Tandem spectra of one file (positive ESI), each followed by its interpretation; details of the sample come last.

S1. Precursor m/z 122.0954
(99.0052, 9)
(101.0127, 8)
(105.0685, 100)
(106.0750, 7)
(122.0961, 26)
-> Best ion formula, uncertain: C8H12N+. (p = 0.83). Eluted at 7.0 min.
Peak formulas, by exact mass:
- m/z 105.0685 C8H9+ (loss of NH3)
- m/z 122.0961 C8H12N+ precursor

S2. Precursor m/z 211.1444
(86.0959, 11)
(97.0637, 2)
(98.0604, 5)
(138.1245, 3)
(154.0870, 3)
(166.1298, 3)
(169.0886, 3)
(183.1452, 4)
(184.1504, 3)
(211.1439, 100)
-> Composition C11H19N2O2+; not identified further. Eluted at 7.0 min.

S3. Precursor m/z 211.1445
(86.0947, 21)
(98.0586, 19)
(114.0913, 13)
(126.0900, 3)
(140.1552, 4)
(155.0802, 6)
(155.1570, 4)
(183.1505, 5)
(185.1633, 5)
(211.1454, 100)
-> [M+H]+ of C11H18N2O2; a weak lead is Cyclo(proline-leucine), CC(C)CC1NC(=O)C2CCCN2C1=O or something close to it. Class: Carboxylic acids and derivatives. (p = 0.65). Eluted at 7.0 min.
Structure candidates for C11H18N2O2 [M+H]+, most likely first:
- Cyclo(proline-leucine), CC(C)CC1NC(=O)C2CCCN2C1=O (0.43)
- CCCCC1NC(=O)C2CCCN2C1=O (0.11)
- something else (0.46)
Peak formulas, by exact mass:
- m/z 86.0947 C5H12N+
- m/z 98.0586 C5H8NO+
- m/z 114.0913 C6H12NO+ (loss of C5H7NO)
- m/z 126.0900 C7H12NO+ (loss of C4H7NO)
- m/z 155.0802 C7H11N2O2+ (loss of C4H8)
- m/z 183.1505 C10H19N2O+ (loss of CO)
- m/z 211.1454 C11H19N2O2+ precursor

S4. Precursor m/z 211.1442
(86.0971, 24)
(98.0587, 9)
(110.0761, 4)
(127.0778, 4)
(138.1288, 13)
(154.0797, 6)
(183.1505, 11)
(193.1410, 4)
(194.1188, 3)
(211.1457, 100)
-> Ion C11H19N2O2+, likely [M+H]+ of C11H18N2O2; structure open. (p = 0.88). Eluted at 7.0 min.
Structure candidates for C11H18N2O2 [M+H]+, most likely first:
- Cyclo(proline-leucine), CC(C)CC1NC(=O)C2CCCN2C1=O (0.34)
- CCCCC1NC(=O)C2CCCN2C1=O (0.09)
- something else (0.57)
Peak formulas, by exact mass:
- m/z 86.0971 C5H12N+
- m/z 98.0587 C5H8NO+
- m/z 138.1288 C9H16N+ (loss of C2H3NO2)
- m/z 183.1505 C10H19N2O+ (loss of CO)
- m/z 194.1188 C11H16NO2+ (loss of NH3)
- m/z 211.1457 C11H19N2O2+ precursor

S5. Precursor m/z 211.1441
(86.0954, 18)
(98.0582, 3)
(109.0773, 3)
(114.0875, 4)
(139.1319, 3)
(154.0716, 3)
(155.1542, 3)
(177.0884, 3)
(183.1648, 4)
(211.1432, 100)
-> Ion C11H19N2O2+, likely [M+H]+ of C11H18N2O2; structure open. (p = 0.87). Eluted at 7.1 min.
Structure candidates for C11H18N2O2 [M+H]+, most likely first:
- Cyclo(proline-leucine), CC(C)CC1NC(=O)C2CCCN2C1=O (0.21)
- something else (0.79)
Peak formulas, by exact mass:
- m/z 86.0954 C5H12N+
- m/z 98.0582 C5H8NO+
- m/z 109.0773 C6H9N2+
- m/z 155.1542 C9H19N2+ (loss of C2O2)
- m/z 211.1432 C11H19N2O2+ precursor

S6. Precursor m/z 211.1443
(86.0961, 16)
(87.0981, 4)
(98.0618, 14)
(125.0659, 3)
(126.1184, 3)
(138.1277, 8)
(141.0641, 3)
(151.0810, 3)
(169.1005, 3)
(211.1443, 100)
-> Ion C11H19N2O2+, likely [M+H]+ of C11H18N2O2; structure open. Eluted at 7.1 min.

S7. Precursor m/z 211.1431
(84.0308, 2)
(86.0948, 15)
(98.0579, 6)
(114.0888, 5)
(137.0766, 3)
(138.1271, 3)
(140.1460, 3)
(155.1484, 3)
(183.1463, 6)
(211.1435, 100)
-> [M+H]+ of C11H18N2O2; a weak lead is Cyclo(proline-leucine), CC(C)CC1NC(=O)C2CCCN2C1=O or something close to it. Eluted at 7.3 min.

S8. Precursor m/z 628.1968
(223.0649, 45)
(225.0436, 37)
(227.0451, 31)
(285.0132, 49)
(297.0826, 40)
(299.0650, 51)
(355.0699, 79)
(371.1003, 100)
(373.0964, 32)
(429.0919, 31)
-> Likely siloxane background ion. A better scan would help confirm this. (p = 0.93). Eluted at 7.4 min.

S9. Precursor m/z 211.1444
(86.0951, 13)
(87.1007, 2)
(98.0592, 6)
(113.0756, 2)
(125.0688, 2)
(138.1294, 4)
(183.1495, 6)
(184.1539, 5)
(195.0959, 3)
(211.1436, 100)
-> Ion C11H19N2O2+, likely [M+H]+ of C11H18N2O2; structure open. (p = 0.85). Eluted at 7.5 min.
Structure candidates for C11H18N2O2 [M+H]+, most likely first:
- Cyclo(proline-leucine), CC(C)CC1NC(=O)C2CCCN2C1=O (0.21)
- CCCCC1NC(=O)C2CCCN2C1=O (0.04)
- something else (0.75)
Peak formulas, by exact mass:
- m/z 86.0951 C5H12N+
- m/z 98.0592 C5H8NO+
- m/z 183.1495 C10H19N2O+ (loss of CO)
- m/z 211.1436 C11H19N2O2+ precursor

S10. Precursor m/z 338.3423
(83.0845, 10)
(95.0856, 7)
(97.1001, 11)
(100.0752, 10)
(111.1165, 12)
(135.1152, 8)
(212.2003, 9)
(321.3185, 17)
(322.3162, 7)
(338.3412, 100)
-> A weak lead: FA 22:1 amide, C22H43NO, [M+H]+. (p = 0.53). Eluted at 7.8 min.
Peak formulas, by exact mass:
- m/z 83.0845 C6H11+
- m/z 95.0856 C7H11+
- m/z 97.1001 C7H13+
- m/z 100.0752 C5H10NO+
- m/z 111.1165 C8H15+
- m/z 135.1152 C10H15+
- m/z 212.2003 C13H26NO+
- m/z 338.3412 C22H44NO+ precursor

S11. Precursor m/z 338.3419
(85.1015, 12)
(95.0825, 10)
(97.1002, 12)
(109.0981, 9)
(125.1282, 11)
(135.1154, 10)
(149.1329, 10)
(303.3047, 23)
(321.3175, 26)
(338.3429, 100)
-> Likely the lipid FA 22:1 amide (C22H43NO, [M+H]+). Eluted at 7.8 min.

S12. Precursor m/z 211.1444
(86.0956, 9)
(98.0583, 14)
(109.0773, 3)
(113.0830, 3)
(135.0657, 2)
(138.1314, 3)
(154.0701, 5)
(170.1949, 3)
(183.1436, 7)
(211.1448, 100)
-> [M+H]+ of C11H18N2O2; a weak lead is Cyclo(proline-leucine), CC(C)CC1NC(=O)C2CCCN2C1=O or something close to it. (p = 0.63). Eluted at 7.9 min.
Structure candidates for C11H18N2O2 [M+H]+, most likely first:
- Cyclo(proline-leucine), CC(C)CC1NC(=O)C2CCCN2C1=O (0.43)
- CCCCC1NC(=O)C2CCCN2C1=O (0.13)
- something else (0.44)
Peak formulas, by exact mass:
- m/z 86.0956 C5H12N+
- m/z 98.0583 C5H8NO+
- m/z 109.0773 C6H9N2+
- m/z 211.1448 C11H19N2O2+ precursor

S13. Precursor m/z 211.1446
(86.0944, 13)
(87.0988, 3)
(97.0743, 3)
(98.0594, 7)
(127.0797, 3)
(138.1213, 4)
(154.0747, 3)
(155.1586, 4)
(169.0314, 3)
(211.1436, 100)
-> Ion C11H19N2O2+, likely [M+H]+ of C11H18N2O2; structure open. Eluted at 7.9 min.

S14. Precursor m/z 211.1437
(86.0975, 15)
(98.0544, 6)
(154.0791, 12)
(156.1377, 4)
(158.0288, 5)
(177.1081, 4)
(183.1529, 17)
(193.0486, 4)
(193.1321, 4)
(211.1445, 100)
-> Best ion formula, uncertain: C11H19N2O2+. Eluted at 8.0 min.

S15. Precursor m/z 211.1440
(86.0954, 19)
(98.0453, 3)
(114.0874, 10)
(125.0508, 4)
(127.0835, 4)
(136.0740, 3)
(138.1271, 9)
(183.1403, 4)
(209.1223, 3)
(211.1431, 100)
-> Ion C11H19N2O2+, likely [M+H]+ of C11H18N2O2; structure open. Eluted at 8.0 min.

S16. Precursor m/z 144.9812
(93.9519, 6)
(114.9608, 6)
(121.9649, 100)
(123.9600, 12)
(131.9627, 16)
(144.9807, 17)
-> Likely inorganic or metal-containing ion. (p = 0.80). Eluted at 8.3 min.

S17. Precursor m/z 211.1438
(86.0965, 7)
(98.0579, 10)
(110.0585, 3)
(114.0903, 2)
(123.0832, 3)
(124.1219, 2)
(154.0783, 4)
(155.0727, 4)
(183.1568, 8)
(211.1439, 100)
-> Best ion formula, uncertain: C11H19N2O2+. Eluted at 8.3 min.

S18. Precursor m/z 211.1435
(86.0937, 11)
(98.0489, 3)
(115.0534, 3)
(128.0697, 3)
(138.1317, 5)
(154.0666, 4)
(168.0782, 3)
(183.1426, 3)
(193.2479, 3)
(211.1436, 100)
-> Composition C11H19N2O2+; not identified further. A better scan would help confirm this. Eluted at 8.4 min.

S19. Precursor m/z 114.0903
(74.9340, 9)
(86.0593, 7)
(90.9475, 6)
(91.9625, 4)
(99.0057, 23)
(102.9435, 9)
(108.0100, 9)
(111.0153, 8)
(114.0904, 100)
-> Best ion formula, uncertain: C6H12NO+. A better scan would help confirm this. Eluted at 8.4 min.

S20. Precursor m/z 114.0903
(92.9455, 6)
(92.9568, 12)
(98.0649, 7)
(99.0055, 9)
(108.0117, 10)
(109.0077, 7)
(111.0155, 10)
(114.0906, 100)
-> Composition C6H12NO+; not identified further. A better scan would help confirm this. Eluted at 8.4 min.

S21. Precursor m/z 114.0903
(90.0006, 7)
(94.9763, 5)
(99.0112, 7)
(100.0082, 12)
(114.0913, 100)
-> Composition C6H12NO+; not identified further. A better scan would help confirm this. Eluted at 8.5 min.

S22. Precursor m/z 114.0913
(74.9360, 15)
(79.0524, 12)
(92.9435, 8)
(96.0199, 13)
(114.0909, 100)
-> Composition C6H12NO+; not identified further. Eluted at 8.5 min.

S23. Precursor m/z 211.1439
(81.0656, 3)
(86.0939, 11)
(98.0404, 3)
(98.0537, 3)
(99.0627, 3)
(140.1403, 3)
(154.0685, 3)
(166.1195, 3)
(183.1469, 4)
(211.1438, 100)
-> Composition C11H19N2O2+; not identified further. Eluted at 8.6 min.

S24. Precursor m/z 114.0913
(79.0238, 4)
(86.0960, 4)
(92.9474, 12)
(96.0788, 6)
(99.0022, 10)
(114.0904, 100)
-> Ion C6H12NO+, likely [M+H]+ of C6H11NO; structure open. Eluted at 8.6 min.

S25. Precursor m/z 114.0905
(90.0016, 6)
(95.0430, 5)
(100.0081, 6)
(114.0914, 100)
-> Best ion formula, uncertain: C6H12NO+. A better scan would help confirm this. Eluted at 8.6 min.

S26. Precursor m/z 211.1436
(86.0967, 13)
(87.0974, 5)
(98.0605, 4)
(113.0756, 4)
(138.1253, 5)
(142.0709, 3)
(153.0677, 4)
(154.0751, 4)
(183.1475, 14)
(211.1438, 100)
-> Ion C11H19N2O2+, likely [M+H]+ of C11H18N2O2; structure open. Eluted at 8.8 min.

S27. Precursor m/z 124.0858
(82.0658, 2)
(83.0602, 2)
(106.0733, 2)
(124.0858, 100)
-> Best ion formula, uncertain: C6H10N3+. (p = 0.62). Eluted at 8.8 min.
Peak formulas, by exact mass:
- m/z 82.0658 C5H8N+ (loss of CH2N2)
- m/z 83.0602 C4H7N2+ (loss of C2H3N)
- m/z 124.0858 C6H10N3+ precursor

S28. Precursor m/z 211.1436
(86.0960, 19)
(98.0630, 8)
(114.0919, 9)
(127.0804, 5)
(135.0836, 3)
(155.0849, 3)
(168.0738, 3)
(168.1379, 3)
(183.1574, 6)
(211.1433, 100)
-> Best ion formula, uncertain: C11H19N2O2+. (p = 0.81). Eluted at 8.8 min.
Structure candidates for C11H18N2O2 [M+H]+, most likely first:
- Cyclo(proline-leucine), CC(C)CC1NC(=O)C2CCCN2C1=O (0.10)
- CCCCC1NC(=O)C2CCCN2C1=O (0.08)
- something else (0.82)
Peak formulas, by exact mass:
- m/z 86.0960 C5H12N+
- m/z 114.0919 C6H12NO+ (loss of C5H7NO)
- m/z 168.1379 C10H18NO+ (loss of HNCO)
- m/z 211.1433 C11H19N2O2+ precursor

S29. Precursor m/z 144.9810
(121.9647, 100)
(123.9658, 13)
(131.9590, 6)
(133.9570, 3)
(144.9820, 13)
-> Likely inorganic or metal-containing ion. (p = 0.80). Eluted at 8.8 min.

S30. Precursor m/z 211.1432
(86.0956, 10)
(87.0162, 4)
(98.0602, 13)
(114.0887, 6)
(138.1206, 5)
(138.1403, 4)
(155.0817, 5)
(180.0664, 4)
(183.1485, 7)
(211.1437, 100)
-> Best ion formula, uncertain: C11H19N2O2+. (p = 0.70). Eluted at 8.8 min.
Structure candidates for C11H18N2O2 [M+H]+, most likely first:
- CCCCC1NC(=O)C2CCCN2C1=O (0.17)
- Cyclo(proline-leucine), CC(C)CC1NC(=O)C2CCCN2C1=O (0.08)
- something else (0.75)
Peak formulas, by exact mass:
- m/z 86.0956 C5H12N+
- m/z 98.0602 C5H8NO+
- m/z 155.0817 C7H11N2O2+ (loss of C4H8)
- m/z 183.1485 C10H19N2O+ (loss of CO)
- m/z 211.1437 C11H19N2O2+ precursor

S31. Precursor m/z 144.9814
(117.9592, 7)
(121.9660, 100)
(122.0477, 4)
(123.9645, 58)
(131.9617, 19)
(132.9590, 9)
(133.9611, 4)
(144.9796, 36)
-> Likely inorganic or metal-containing ion. (p = 0.80). Eluted at 8.8 min.

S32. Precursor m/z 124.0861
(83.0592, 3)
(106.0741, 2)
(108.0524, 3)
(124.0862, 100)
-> Best ion formula, uncertain: C6H10N3+. Eluted at 8.8 min.

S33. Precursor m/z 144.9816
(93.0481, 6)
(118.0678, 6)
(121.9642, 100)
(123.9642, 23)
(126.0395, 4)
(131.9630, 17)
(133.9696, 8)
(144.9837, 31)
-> Likely inorganic or metal-containing ion. A better scan would help confirm this. (p = 0.78). Eluted at 8.8 min.

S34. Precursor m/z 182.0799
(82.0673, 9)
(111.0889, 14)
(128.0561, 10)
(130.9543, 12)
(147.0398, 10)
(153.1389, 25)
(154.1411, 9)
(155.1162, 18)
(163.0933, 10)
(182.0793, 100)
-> Composition C9H12NO3+; not identified further. A better scan would help confirm this. Eluted at 9.1 min.

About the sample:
Mass spectrometer: maXis 4G
Run type: blank
Dataset: AMG Bloom Attack
Accession: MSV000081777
